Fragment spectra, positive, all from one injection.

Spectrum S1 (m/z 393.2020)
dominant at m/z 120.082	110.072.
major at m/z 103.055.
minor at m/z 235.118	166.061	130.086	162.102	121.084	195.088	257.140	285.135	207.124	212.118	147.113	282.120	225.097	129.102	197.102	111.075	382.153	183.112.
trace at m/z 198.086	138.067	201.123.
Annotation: Ranked ion formulas (unconfirmed): C20H29N2O6+ 0.11. RT 3.9 min.

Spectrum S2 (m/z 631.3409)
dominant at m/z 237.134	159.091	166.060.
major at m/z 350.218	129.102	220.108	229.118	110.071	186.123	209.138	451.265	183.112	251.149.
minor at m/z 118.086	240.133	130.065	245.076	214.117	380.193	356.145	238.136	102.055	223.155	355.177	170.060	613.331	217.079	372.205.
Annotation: Losses from the precursor: H2O to 613.331. Fragments with one fitting formula: 118.086 C5H12NO2+, 102.055 C4H8NO2+. RT 4.9 min.

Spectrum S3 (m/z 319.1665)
dominant at m/z 148.077 [C9H10NO+]	194.082 [C10H12NO3+].
major at m/z 166.087 [C9H12NO2+]	120.082	106.067 [C7H8N+]	110.060 [C6H8NO+]	134.062	168.066 [C8H10NO3+]	211.087	176.069 [C10H10NO2+].
minor at m/z 175.068	124.080	149.079	130.060	285.159	160.074 [C10H10NO+]	211.119	138.054 [C7H8NO2+]	156.081 [C11H10N+]	283.147	188.144 [C13H18N+]	135.066 [C5H11O4+]	230.081 [C13H12NO3+ (loss of C4H11NO)]	126.088	163.118	220.052	304.109	216.119.
Annotation: Ion C17H23N2O4+, likely [M+H]+ of C17H22N2O4; structure open. This scan alone may not settle the call. Confidence 0.80. RT 4.9 min.

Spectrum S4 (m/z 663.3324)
dominant at m/z 286.176.
major at m/z 169.097 [C8H13N2O2+]	207.112 [C11H15N2O2+]	253.130	249.123 [C13H17N2O3+]	546.277	156.075 [C6H10N3O2+]	141.101 [C7H13N2O+].
minor at m/z 199.108 [C9H15N2O3+]	277.118	287.178	120.080	235.115	110.072 [C5H8N3+]	189.122 [C8H17N2O3+]	546.772	208.114	259.110	231.113 [C13H15N2O2+]	387.223	171.112 [C8H15N2O2+]	369.217 [C22H29N2O3+]	170.099	378.165	663.333 [precursor]	237.125	360.153	388.223.
Annotation: Ion C31H47N6O10+, likely [M+H]+ of C31H46N6O10; structure open. Likely class: Polypeptides. Confidence 0.87. RT 3.8 min.
Candidates for C31H46N6O10 [M+H]+, with the chance of each: CC(NC(=O)C1CCCN1C(=O)C(NC(=O)C(Cc1ccccc1)NC(=O)C(N)CCC(=O)O)C(C)O)C(=O)NC(C(=O)O)C(C)C (in silico) (19%); something else (81%)

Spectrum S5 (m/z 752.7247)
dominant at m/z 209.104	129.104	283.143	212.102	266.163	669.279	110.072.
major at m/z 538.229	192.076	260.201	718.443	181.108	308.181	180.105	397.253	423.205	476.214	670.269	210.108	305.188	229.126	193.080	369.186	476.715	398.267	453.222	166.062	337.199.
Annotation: Tentative composition C51H94NO2+. Much of the strong signal is not assigned to this ion. RT 4.7 min.

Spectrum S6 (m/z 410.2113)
dominant at m/z 120.081	251.120 [C13H19N2OS+]	206.099 [C12H16NS+].
major at m/z 104.053 [C4H10NS+].
minor at m/z 279.169 [C15H23N2O3+]	130.065 [C9H8N+]	132.080 [C9H10N+]	158.095 [C11H12N+]	252.123	121.084	105.070 [C8H9+]	207.102.
trace at m/z 203.117 [C12H15N2O+]	132.100 [C6H14NO2+]	279.115 [C14H19N2O2S+]	103.054 [C8H7+].
Annotation: [M+H]+ of C20H31N3O4S; a weak lead is Met-Phe-Leu, CSCCC(N)C(=O)NC(Cc1ccccc1)C(=O)NC(CC(C)C)C(=O)O or something close to it. Likely class: Polypeptides. Confidence 0.55. RT 4.5 min.
Candidates for C20H31N3O4S [M+H]+, with the chance of each: Met-Phe-Leu, CSCCC(N)C(=O)NC(Cc1ccccc1)C(=O)NC(CC(C)C)C(=O)O (55%); Met-Phe-Ile, CCC(C)C(NC(=O)C(Cc1ccccc1)NC(=O)C(N)CCSC)C(=O)O (6%); something else (39%)

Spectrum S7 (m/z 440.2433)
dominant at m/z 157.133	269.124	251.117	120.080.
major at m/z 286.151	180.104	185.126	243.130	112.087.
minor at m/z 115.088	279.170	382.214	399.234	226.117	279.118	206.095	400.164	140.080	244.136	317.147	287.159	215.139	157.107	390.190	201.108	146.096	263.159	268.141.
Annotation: Fragments with one fitting formula: 115.088 C5H11N2O+. RT 4.6 min.

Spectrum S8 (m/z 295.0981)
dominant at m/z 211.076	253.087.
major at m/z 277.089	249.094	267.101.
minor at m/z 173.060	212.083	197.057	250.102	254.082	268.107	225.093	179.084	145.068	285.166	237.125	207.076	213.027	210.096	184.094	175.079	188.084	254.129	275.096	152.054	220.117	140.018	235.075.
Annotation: Ranked ion formulas (unconfirmed): C15H19O4S+ 0.26; C9H20N4O3PS+ 0.08. Losses from the precursor: H2O to 277.089, CO to 267.101, C2H2O to 253.087, CH2O2 to 249.094. RT 4.4 min.

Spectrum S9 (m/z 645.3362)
dominant at m/z 223.154	251.149	110.071 [C5H8N3+]	643.354.
major at m/z 227.115	298.139	169.095.
minor at m/z 178.135	642.435	252.152	224.156	643.283	187.107 [C8H15N2O3+]	445.203	141.101 [C7H13N2O+]	494.269	645.332 [precursor]	209.105	270.140 [C7H20N5O6+]	197.096	502.250	259.097	643.449	547.255	299.141	171.110	228.117	417.217.
Annotation: Tentative composition C30H45N8O8+. Confidence 0.52. RT 3.9 min.

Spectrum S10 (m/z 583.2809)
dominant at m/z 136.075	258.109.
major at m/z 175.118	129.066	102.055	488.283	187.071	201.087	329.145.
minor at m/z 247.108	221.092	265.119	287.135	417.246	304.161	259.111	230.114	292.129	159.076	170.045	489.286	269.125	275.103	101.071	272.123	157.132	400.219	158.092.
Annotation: Fragments with one fitting formula: 102.055 C4H8NO2+, 101.071 C4H9N2O+. RT 3.3 min.

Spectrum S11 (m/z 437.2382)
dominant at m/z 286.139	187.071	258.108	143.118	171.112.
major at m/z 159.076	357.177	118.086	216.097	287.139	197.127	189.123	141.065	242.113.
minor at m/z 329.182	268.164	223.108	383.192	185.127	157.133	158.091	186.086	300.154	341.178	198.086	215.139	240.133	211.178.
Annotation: Fragments with one fitting formula: 118.086 C5H12NO2+. RT 3.8 min.

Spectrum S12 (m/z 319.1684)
dominant at m/z 148.077 [C9H10NO+]	166.088	194.083 [C10H12NO3+].
major at m/z 134.061 [C8H8NO+]	176.072 [C10H10NO2+].
minor at m/z 106.067	149.080	135.067	132.081 [C9H10N+]	136.075 [C8H10NO+]	259.145 [C15H19N2O2+ (loss of C2H4O2)]	167.092	107.073	124.076 [C7H10NO+]	195.085.
trace at m/z 273.164.
Annotation: Ion C17H23N2O4+, likely [M+H]+ of C17H22N2O4; structure open. Confidence 0.87. RT 4.8 min.

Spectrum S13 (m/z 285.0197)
dominant at m/z 108.044 [C6H6NO+]	156.010 [C6H6NO2S+ from *S(=O)(=O)c1ccc(N)cc1].
minor at m/z 92.049 [C6H6N+ from *c1ccc(N)cc1]	130.016 [C4H5ClN3+ from *Nc1ccc(Cl)nn1]	157.013	109.047	251.161.
trace at m/z 233.152.
Annotation: [M+H]+ of C10H9ClN4O2S, probably Sulfachloropyridazine, Nc1ccc(S(=O)(=O)Nc2ccc(Cl)nn2)cc1. Likely class: Benzene and substituted derivatives. Confidence 0.87. RT 3.6 min.
Candidates for C10H9ClN4O2S [M+H]+, with the chance of each: Sulfachloropyridazine, Nc1ccc(S(=O)(=O)Nc2ccc(Cl)nn2)cc1 (87%); Sulfaclozine, Nc1ccc(S(=O)(=O)Nc2cncc(Cl)n2)cc1 (4%); something else (9%)

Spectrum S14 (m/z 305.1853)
dominant at m/z 180.101 [C10H14NO2+].
major at m/z 181.104	138.090 [C8H12NO+].
minor at m/z 243.112 [C14H15N2O2+ (loss of C3H10O)]	120.080	206.076	166.087 [C9H12NO2+]	119.098	136.115	243.151 [C15H19N2O+ (loss of C2H6O2)]	175.033	124.074 [C7H10NO+]	228.142	261.157 [C15H21N2O2+ (loss of C2H4O)]	253.138	137.092 [C4H13N2O3+]	288.163	132.083	121.089	232.104	134.090	213.055	152.070 [C8H10NO2+]	185.068	164.071 [C9H10NO2+]	162.091 [C10H12NO+]	226.079	163.038 [C9H7O3+].
Annotation: The ion is C17H25N2O3+. This scan alone may not settle the call. Confidence 0.95. RT 4.4 min.

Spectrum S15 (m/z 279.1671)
dominant at m/z 120.080.
major at m/z 103.053 [C8H7+].
minor at m/z 121.082.
Annotation: [M+H]+ of C15H22N2O3; a weak lead is 2-[[(2S)-2-amino-3-phenylpropanoyl]amino]hexanoic acid, CCCCC(NC(=O)C(N)Cc1ccccc1)C(=O)O or something close to it. Likely class: Carboxylic acids and derivatives. Confidence 0.52. RT 3.4 min.

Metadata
Species: Homo sapiens
Mass spectrometer: maXis
Study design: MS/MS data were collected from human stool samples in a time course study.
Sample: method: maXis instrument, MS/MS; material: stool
Dataset: Human Stool Study from Human Stool
